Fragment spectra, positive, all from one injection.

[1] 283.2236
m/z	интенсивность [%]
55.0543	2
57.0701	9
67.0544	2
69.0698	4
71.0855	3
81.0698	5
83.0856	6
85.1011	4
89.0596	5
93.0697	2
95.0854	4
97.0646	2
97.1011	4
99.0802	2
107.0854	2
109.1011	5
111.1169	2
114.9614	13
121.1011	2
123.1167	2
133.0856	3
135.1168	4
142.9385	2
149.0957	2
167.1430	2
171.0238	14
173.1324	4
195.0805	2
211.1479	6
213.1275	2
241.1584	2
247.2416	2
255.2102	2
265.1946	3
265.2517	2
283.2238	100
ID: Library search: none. Formula: undetermined. Fragments with one fitting formula: 89.0596 C4H9O2+, 85.1011 C6H13+, 83.0856 C6H11+, 81.0698 C6H9+, 71.0855 C5H11+, 69.0698 C5H9+, 67.0544 C5H7+, 57.0701 C4H9+, 55.0543 C4H7+. Often a marker: 89.0596 (polyethylene glycol unit); isomers are possible. Retention 20.3 min.

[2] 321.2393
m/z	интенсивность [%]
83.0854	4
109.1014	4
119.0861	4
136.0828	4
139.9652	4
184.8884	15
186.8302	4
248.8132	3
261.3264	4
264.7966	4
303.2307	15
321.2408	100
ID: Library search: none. Formula: undetermined. Fragments with one fitting formula: 119.0861 C9H11+, 109.1014 C8H13+, 83.0854 C6H11+. Retention 20.3 min.

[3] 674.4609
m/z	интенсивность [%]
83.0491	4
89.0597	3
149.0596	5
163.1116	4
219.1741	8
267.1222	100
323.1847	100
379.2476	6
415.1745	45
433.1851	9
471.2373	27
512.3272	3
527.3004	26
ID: Likely CC(C)(C)c1cc(CCC(=O)OCC(CO)(CO)COC(=O)CCc2cc(C(C)(C)C)c(O)c(C(C)(C)C)c2)cc(C(C)(C)C)c1O (C39H60O8, [M+NH4]+). (p = 0.76). Retention 20.3 min.
Candidates for C39H60O8 [M+NH4]+, with the chance of each: CC(C)(C)c1cc(CCC(=O)OCC(CO)(CO)COC(=O)CCc2cc(C(C)(C)C)c(O)c(C(C)(C)C)c2)cc(C(C)(C)C)c1O 76% | something else 24%
Fragment ions: 149.0596 C9H9O2+ | 219.1741 C15H23O+ | 267.1222 C14H19O5+ | 323.1847 C18H27O5+ | 379.2476 C22H35O5+ | 433.1851 C23H29O8+

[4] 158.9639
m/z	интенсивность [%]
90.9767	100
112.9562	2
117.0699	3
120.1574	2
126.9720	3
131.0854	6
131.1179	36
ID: Likely inorganic or metal-containing ion. A better scan would help confirm this. (p = 0.78). Retention 20.3 min.

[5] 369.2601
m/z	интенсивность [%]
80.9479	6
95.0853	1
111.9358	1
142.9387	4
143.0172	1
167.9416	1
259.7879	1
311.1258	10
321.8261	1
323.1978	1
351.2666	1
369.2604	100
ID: The ion is C19H38NaO5+. This ion alone may not settle the call. Retention 20.3 min.

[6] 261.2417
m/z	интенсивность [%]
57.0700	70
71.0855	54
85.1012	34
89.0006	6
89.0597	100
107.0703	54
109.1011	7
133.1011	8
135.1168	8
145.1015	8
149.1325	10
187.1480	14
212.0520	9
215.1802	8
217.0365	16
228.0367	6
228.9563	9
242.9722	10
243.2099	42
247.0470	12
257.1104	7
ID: Likely 2-(2-undecoxyethoxy)ethanol, CCCCCCCCCCCOCCOCCO or a close isomer (C15H32O3, [M+H]+). (p = 0.71). Retention 20.4 min.
Candidates for C15H32O3 [M+H]+, with the chance of each: 2-(2-undecoxyethoxy)ethanol, CCCCCCCCCCCOCCOCCO 71% | something else 29%
Fragment ions: 57.0700 C4H9+ | 71.0855 C5H11+ | 85.1012 C6H13+ | 107.0703 C4H11O3+ | 109.1011 C8H13+ | 135.1168 C10H15+

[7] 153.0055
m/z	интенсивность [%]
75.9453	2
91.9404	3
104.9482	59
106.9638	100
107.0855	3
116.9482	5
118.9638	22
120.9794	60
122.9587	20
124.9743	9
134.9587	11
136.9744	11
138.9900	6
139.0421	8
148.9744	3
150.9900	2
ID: Likely inorganic or metal-containing ion. (p = 0.80). Retention 20.4 min.

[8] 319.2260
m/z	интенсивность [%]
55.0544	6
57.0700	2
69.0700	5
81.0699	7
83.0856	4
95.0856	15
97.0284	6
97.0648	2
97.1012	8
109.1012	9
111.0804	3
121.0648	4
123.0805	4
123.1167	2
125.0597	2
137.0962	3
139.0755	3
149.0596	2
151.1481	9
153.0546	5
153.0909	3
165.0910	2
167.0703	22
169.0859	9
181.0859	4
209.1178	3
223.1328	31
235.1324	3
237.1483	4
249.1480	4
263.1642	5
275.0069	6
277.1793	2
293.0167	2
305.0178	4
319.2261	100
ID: Ion C20H31O3+, likely [M+H]+ of C20H30O3; structure open. (p = 0.81). Retention 20.4 min.
Candidates for C20H30O3 [M+H]+, with the chance of each: CCCc1c(CC=C(C)CC=CC(C)(C)C)oc(=O)c(C)c1O 13% | something else 87%
Fragment ions: 55.0544 C4H7+ | 57.0700 C4H9+ | 69.0700 C5H9+ | 81.0699 C6H9+ | 83.0856 C6H11+ | 95.0856 C7H11+ | 97.0284 C5H5O2+ | 97.0648 C6H9O+ | 97.1012 C7H13+ | 109.1012 C8H13+ | 111.0804 C7H11O+ | 121.0648 C8H9O+ | 123.0805 C8H11O+ | 123.1167 C9H15+ | 125.0597 C7H9O2+ | 137.0962 C9H13O+ | 139.0755 C8H11O2+ | 149.0596 C9H9O2+ | 151.1481 C11H19+ | 153.0546 C8H9O3+ | 153.0909 C9H13O2+ | 165.0910 C10H13O2+ | 167.0703 C9H11O3+ | 169.0859 C9H13O3+ | 181.0859 C10H13O3+ | 209.1178 C12H17O3+ | 223.1328 C13H19O3+ (C7H12 lost) | 235.1324 C14H19O3+ (C6H12 lost) | 237.1483 C14H21O3+ (C6H10 lost) | 249.1480 C15H21O3+ (C5H10 lost) | 263.1642 C16H23O3+ (C4H8 lost) | 277.1793 C17H25O3+ (C3H6 lost) | 319.2261 precursor

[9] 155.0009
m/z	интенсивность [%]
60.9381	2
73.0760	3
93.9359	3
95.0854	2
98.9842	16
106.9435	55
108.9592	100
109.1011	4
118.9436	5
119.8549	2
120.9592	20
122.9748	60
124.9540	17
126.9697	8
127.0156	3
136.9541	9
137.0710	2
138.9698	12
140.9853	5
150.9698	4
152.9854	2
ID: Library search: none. Formula: undetermined. Losses from the precursor: CH4O to 122.9748, C2H6O to 108.9592. Retention 20.4 min.

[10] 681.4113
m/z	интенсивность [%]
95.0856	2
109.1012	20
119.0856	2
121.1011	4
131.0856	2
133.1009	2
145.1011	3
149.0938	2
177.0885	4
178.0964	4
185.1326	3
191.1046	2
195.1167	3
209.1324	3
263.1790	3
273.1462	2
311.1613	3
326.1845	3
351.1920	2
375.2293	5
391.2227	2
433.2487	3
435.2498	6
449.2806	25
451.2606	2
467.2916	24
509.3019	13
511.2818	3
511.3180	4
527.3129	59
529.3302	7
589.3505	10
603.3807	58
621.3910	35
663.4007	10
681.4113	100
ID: [M+Na]+ of C42H58O6; best candidate, uncertain: Fucoxanthin, CC(=O)OC1CC(C)(C)C(=C=CC(C)=CC=CC(C)=CC=CC=C(C)C=CC=C(C)C(=O)CC23OC2(C)CC(O)CC3(C)C)C(C)(O)C1. (p = 0.57). Retention 20.5 min.
Candidates for C42H58O6 [M+Na]+, with the chance of each: Fucoxanthin, CC(=O)OC1CC(C)(C)C(=C=CC(C)=CC=CC(C)=CC=CC=C(C)C=CC=C(C)C(=O)CC23OC2(C)CC(O)CC3(C)C)C(C)(O)C1 57% | something else 43%
Fragment ions: 95.0856 C7H11+ | 109.1012 C8H13+ | 121.1011 C9H13+ | 145.1011 C11H13+ | 177.0885 C9H14NaO2+ | 185.1326 C14H17+ | 195.1167 C15H15+ | 209.1324 C16H17+ | 311.1613 C18H24NaO3+ | 433.2487 C30H34NaO+ | 621.3910 C40H54NaO4+ (C2H4O2 lost) | 663.4007 C42H56NaO5+ (H2O lost) | 681.4113 precursor

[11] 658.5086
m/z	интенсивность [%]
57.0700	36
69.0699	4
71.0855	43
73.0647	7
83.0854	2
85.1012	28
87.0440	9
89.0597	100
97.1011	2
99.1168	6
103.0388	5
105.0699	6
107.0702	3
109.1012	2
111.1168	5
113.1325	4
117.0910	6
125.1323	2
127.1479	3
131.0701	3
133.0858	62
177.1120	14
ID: [M+NH4]+ of C33H68O11; a weak lead is C13-Alcohol-10-ethoxylate, CCCCCCCCCCCCCOCCOCCOCCOCCOCCOCCOCCOCCOCCOCCO or something close to it. Class: Organooxygen compounds. (p = 0.52). Retention 20.5 min.
Candidates for C33H68O11 [M+NH4]+, with the chance of each: C13-Alcohol-10-ethoxylate, CCCCCCCCCCCCCOCCOCCOCCOCCOCCOCCOCCOCCOCCOCCO 38% | CC(C)CCCCCCCCCCOCCOCCOCCOCCOCCOCCOCCOCCOCCOCCO 4% | something else 58%
Fragment ions: 57.0700 C4H9+ | 69.0699 C5H9+ | 71.0855 C5H11+ | 73.0647 C4H9O+ | 85.1012 C6H13+ | 87.0440 C4H7O2+ | 89.0597 C4H9O2+ | 99.1168 C7H15+ | 103.0388 C4H7O3+ | 105.0699 C8H9+ | 111.1168 C8H15+ | 113.1325 C8H17+ | 117.0910 C6H13O2+ | 133.0858 C6H13O3+ | 177.1120 C8H17O4+

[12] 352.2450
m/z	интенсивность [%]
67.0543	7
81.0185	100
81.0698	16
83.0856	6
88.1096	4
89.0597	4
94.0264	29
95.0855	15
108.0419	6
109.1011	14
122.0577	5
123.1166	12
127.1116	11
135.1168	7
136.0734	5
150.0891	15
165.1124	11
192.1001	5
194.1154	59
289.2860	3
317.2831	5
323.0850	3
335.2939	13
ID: Ion C18H35NNaO4+, likely [M+Na]+ of C18H35NO4; structure open. (p = 0.74). Retention 20.5 min.
Candidates for C18H35NO4 [M+Na]+, with the chance of each: CCCCCCCCC1OOC(CCCCCCCC(N)=O)O1 (in silico) 19% | something else 81%
Fragment ions: 67.0543 C5H7+ | 81.0185 CH5O4+ | 81.0698 C6H9+ | 83.0856 C6H11+ | 94.0264 C3H5NNaO+ | 95.0855 C7H11+ | 108.0419 C4H7NNaO+ | 109.1011 C8H13+ | 122.0577 C5H9NNaO+ | 123.1166 C9H15+ | 127.1116 C8H15O+ | 135.1168 C10H15+ | 136.0734 C6H11NNaO+ | 150.0891 C7H13NNaO+ | 165.1124 C7H17O4+ | 192.1001 C9H15NNaO2+ | 194.1154 C9H17NNaO2+

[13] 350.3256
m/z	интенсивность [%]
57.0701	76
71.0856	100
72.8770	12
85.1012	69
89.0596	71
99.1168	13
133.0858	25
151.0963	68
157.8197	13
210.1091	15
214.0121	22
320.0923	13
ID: [M+NH4]+ of C19H40O4; a weak lead is 2-[2-(2-tridecoxyethoxy)ethoxy]ethanol, CCCCCCCCCCCCCOCCOCCOCCO or something close to it. (p = 0.56). Retention 20.5 min.
Candidates for C19H40O4 [M+NH4]+, with the chance of each: 2-[2-(2-tridecoxyethoxy)ethoxy]ethanol, CCCCCCCCCCCCCOCCOCCOCCO 56% | 2-[2-[2-(11-methyldodecoxy)ethoxy]ethoxy]ethanol, CC(C)CCCCCCCCCCOCCOCCOCCO 7% | something else 37%
Fragment ions: 57.0701 C4H9+ | 71.0856 C5H11+ | 85.1012 C6H13+ | 99.1168 C7H15+ | 151.0963 C6H15O4+

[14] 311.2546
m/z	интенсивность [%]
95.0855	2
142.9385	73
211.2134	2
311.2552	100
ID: The ion is C17H36NaO3+. This ion alone may not settle the call. Retention 20.5 min.

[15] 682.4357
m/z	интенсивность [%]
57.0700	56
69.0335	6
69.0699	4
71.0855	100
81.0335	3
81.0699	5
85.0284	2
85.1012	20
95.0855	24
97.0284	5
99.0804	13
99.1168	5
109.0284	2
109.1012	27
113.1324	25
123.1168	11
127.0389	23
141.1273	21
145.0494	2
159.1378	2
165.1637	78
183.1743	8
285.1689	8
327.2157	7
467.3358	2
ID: Ion formula probably C33H64NO13+. (p = 0.54). Retention 20.5 min.
Fragment ions: 57.0700 C4H9+ | 69.0335 C4H5O+ | 69.0699 C5H9+ | 71.0855 C5H11+ | 81.0699 C6H9+ | 85.1012 C6H13+ | 95.0855 C7H11+ | 97.0284 C5H5O2+ | 99.0804 C6H11O+ | 99.1168 C7H15+ | 109.1012 C8H13+ | 113.1324 C8H17+ | 123.1168 C9H15+ | 127.0389 C6H7O3+ | 141.1273 C9H17O+ | 165.1637 C12H21+ | 183.1743 C12H23O+ | 285.1689 C15H25O5+ | 327.2157 C18H31O5+

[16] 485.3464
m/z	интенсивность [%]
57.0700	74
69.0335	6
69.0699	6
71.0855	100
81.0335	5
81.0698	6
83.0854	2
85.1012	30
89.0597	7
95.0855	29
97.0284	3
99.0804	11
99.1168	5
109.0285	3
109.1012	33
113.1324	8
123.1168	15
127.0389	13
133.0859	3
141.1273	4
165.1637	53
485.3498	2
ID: Ion formula probably C27H49O7+. Retention 20.6 min.
Fragment ions: 57.0700 C4H9+ | 69.0335 C4H5O+ | 69.0699 C5H9+ | 71.0855 C5H11+ | 81.0335 C5H5O+ | 81.0698 C6H9+ | 85.1012 C6H13+ | 95.0855 C7H11+ | 99.0804 C6H11O+ | 99.1168 C7H15+ | 109.1012 C8H13+ | 113.1324 C8H17+ | 123.1168 C9H15+ | 127.0389 C6H7O3+ | 165.1637 C12H21+ | 485.3498 precursor

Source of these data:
Mass spectrometer: Q Exactive HF
Preparation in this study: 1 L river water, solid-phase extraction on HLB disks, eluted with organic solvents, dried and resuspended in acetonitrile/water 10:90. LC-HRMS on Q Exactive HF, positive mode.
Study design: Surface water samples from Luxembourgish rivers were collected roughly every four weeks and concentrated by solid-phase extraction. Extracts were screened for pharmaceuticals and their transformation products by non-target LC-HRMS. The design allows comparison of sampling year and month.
Material: river surface water
Extract: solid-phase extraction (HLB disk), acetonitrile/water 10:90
Setting: river, Luxembourg monitoring
Method: LC-HRMS Q Exactive HF, positive mode
Data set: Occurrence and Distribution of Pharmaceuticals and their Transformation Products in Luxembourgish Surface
